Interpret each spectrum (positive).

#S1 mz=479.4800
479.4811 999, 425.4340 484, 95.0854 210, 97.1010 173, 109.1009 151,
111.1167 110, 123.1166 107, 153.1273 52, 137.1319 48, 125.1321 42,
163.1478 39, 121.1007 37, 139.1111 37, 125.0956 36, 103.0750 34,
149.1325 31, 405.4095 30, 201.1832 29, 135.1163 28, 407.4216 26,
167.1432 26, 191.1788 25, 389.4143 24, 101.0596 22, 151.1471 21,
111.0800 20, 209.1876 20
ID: Ion formula probably C32H63O2+. RT 70.6 min.
Fragment ions: 95.0854 C7H11+; 97.1010 C7H13+; 101.0596 C5H9O2+; 103.0750 C5H11O2+; 109.1009 C8H13+; 111.0800 C7H11O+; 111.1167 C8H15+; 121.1007 C9H13+; 123.1166 C9H15+; 125.0956 C8H13O+; 125.1321 C9H17+; 135.1163 C10H15+; 137.1319 C10H17+; 139.1111 C9H15O+; 149.1325 C11H17+; 151.1471 C11H19+; 153.1273 C10H17O+; 163.1478 C12H19+; 167.1432 C11H19O+; 191.1788 C14H23+; 389.4143 C28H53+ (loss of C4H10O2); 405.4095 C28H53O+ (loss of C4H10O); 425.4340 C28H57O2+ (loss of C4H6); 479.4811 C32H63O2+ precursor

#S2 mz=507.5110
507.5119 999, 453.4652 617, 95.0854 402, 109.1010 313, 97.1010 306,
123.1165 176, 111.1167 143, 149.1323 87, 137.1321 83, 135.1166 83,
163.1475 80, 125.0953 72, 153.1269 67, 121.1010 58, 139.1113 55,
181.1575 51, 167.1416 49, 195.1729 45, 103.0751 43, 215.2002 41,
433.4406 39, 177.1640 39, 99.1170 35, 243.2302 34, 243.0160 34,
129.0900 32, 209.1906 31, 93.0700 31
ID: Ion formula probably C34H67O2+. RT 71.2 min.
Fragment ions: 93.0700 C7H9+; 95.0854 C7H11+; 97.1010 C7H13+; 99.1170 C7H15+; 103.0751 C5H11O2+; 109.1010 C8H13+; 111.1167 C8H15+; 121.1010 C9H13+; 123.1165 C9H15+; 125.0953 C8H13O+; 129.0900 C7H13O2+; 135.1166 C10H15+; 137.1321 C10H17+; 139.1113 C9H15O+; 149.1323 C11H17+; 153.1269 C10H17O+; 163.1475 C12H19+; 177.1640 C13H21+; 181.1575 C12H21O+; 209.1906 C14H25O+; 215.2002 C13H27O2+; 243.2302 C15H31O2+; 433.4406 C30H57O+ (loss of C4H10O); 453.4652 C30H61O2+ (loss of C4H6); 507.5119 C34H67O2+ precursor

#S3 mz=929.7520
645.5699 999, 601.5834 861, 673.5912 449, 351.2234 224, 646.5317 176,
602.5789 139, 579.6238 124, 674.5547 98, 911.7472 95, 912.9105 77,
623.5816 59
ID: The ion is C59H102NaO6+. This scan alone may not settle the call. RT 71.2 min.

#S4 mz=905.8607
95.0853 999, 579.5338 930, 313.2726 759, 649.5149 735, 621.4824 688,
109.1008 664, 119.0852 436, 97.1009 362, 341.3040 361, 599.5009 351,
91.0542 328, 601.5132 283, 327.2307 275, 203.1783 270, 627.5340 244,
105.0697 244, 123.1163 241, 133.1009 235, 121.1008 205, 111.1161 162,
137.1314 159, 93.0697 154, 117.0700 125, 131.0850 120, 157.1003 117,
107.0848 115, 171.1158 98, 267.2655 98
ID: Ion formula probably C57H113N2O5+. Another ion of the same compound would help confirm this. RT 71.4 min.
Fragment ions: 91.0542 C7H7+; 93.0697 C7H9+; 95.0853 C7H11+; 97.1009 C7H13+; 105.0697 C8H9+; 107.0848 C8H11+; 109.1008 C8H13+; 111.1161 C8H15+; 117.0700 C9H9+; 119.0852 C9H11+; 121.1008 C9H13+; 123.1163 C9H15+; 131.0850 C10H11+; 133.1009 C10H13+; 137.1314 C10H17+; 157.1003 C12H13+; 171.1158 C13H15+; 203.1783 C15H23+; 313.2726 C19H37O3+; 327.2307 C22H31O2+; 341.3040 C21H41O3+; 579.5338 C37H71O4+

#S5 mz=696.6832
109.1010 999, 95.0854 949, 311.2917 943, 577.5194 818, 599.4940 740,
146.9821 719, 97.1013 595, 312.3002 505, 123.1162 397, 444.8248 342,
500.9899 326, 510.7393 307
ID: C44H90NO4+; most likely C44H86O4 as [M+NH4]+. No structure assigned. RT 70.8 min.

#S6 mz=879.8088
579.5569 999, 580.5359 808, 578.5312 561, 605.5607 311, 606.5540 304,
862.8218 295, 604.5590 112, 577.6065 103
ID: Ion formula probably C54H107N2O6+. This scan alone may not settle the call. RT 71.5 min.

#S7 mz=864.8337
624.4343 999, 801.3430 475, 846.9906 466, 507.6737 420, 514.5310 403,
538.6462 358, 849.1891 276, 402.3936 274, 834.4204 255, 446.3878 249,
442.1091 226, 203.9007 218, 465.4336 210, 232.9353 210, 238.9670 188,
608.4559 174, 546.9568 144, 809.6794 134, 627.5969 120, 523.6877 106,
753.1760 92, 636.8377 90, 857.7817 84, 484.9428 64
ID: Ion formula probably C55H110NO5+. This scan alone may not settle the call. RT 71.5 min.

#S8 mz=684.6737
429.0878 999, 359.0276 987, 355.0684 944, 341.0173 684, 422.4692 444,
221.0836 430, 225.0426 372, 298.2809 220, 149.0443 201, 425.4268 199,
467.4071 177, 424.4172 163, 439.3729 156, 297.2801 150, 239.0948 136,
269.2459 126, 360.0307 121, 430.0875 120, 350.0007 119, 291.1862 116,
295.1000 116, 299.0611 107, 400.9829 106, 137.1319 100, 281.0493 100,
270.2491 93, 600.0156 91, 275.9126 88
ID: Reads as siloxane background ion. RT 70.8 min.

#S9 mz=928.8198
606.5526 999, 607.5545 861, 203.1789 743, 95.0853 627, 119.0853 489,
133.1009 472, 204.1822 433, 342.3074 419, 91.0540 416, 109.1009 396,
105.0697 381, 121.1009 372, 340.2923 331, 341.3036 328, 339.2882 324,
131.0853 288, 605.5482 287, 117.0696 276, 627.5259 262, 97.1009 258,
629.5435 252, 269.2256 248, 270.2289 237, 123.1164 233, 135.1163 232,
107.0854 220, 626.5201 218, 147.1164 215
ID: Ion formula probably C59H108NO6+. What was isolated is the M+2 isotope of that ion. RT 71.5 min.

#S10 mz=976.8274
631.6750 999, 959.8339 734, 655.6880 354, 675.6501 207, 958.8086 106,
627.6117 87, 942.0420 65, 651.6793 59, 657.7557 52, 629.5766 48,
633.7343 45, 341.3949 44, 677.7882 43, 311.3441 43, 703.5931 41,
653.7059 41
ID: Ion formula probably C63H110NO6+. RT 71.3 min.
Fragment ions: 631.6750 C44H87O+; 651.6793 C47H87+

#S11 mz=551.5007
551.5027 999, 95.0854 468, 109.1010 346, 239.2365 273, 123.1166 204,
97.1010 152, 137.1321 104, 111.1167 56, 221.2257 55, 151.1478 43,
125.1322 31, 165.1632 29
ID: The ion is C35H67O4+. RT 71.4 min.
Fragment ions: 95.0854 C7H11+; 97.1010 C7H13+; 109.1010 C8H13+; 111.1167 C8H15+; 123.1166 C9H15+; 125.1322 C9H17+; 137.1321 C10H17+; 151.1478 C11H19+; 165.1632 C12H21+; 221.2257 C16H29+; 239.2365 C16H31O+; 551.5027 C35H67O4+ precursor

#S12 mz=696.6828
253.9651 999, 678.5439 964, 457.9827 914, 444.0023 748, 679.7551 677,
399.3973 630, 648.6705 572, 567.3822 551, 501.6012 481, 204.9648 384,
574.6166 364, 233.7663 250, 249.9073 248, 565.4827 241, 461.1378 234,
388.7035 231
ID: Reads as inorganic or metal-containing ion. RT 71.1 min.

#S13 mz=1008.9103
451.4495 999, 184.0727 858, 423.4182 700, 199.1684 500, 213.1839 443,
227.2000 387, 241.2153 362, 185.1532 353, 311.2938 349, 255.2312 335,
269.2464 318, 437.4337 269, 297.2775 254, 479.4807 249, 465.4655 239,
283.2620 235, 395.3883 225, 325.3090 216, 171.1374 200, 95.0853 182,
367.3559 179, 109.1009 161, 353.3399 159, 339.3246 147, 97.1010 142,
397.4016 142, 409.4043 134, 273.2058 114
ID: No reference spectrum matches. No formula scored well. Small ions: 109.1009 C8H13+, 97.1010 C7H13+, 95.0853 C7H11+. RT 71.4 min.

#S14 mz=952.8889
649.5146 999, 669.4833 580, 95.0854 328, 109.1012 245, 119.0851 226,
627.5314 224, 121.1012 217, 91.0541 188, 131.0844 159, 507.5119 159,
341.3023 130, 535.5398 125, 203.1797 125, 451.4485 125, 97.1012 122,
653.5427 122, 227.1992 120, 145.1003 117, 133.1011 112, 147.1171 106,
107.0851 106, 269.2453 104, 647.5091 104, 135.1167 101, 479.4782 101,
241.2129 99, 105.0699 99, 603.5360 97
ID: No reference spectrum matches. No formula scored well. Small ions: 147.1171 C11H15+, 145.1003 C11H13+, 135.1167 C10H15+, 133.1011 C10H13+, 131.0844 C10H11+, 121.1012 C9H13+, 119.0851 C9H11+, 109.1012 C8H13+, 107.0851 C8H11+, 105.0699 C8H9+, 97.1012 C7H13+, 95.0854 C7H11+, 91.0541 C7H7+. RT 70.7 min.

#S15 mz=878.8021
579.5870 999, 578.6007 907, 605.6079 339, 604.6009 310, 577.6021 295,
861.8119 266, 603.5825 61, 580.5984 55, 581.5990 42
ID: Ion formula probably C55H106NO6+. What was isolated is the M+2 isotope of that ion. RT 71.5 min.

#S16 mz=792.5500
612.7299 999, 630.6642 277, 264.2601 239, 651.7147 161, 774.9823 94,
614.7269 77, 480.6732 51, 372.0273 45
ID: Ion formula probably C45H79NO8P+. Some main peaks are unassigned, so the spectrum may be mixed. RT 71.1 min.

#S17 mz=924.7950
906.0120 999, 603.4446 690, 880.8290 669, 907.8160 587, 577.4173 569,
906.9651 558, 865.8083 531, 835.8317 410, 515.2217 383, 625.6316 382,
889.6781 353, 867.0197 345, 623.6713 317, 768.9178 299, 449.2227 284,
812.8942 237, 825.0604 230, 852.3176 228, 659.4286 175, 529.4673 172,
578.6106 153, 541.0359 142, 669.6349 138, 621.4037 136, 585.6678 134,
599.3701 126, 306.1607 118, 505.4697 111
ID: Ion formula probably C59H106NO6+. RT 70.7 min.

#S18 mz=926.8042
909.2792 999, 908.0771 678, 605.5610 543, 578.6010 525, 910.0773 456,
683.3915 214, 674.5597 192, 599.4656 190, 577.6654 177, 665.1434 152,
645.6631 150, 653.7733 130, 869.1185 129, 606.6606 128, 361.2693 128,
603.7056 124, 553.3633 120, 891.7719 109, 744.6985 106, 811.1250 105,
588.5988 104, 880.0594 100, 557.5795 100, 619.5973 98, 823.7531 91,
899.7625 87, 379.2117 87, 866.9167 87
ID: Ion formula probably C59H106NO6+. What was isolated is the M+2 isotope of that ion. RT 70.9 min.

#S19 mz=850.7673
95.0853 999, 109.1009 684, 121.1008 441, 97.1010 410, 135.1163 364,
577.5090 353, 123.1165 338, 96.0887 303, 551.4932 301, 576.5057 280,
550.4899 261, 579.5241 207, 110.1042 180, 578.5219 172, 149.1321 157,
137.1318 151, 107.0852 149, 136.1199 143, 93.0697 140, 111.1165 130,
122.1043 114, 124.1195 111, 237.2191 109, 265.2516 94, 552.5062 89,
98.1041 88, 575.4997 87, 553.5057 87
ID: Ion formula probably C53H102NO6+. RT 70.7 min.

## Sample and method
Organism or sample type: Mus musculus
Instrument: LTQ Orbitrap Velos
Study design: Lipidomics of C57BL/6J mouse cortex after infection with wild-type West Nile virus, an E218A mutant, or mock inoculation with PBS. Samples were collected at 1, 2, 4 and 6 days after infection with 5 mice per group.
Extract: MPLEx chloroform/methanol, lipid phase
Treatment: wild-type West Nile virus
Strain: C57BL/6J
Method: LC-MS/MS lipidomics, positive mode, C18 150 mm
Material: brain cortex
Time: 1 days
Data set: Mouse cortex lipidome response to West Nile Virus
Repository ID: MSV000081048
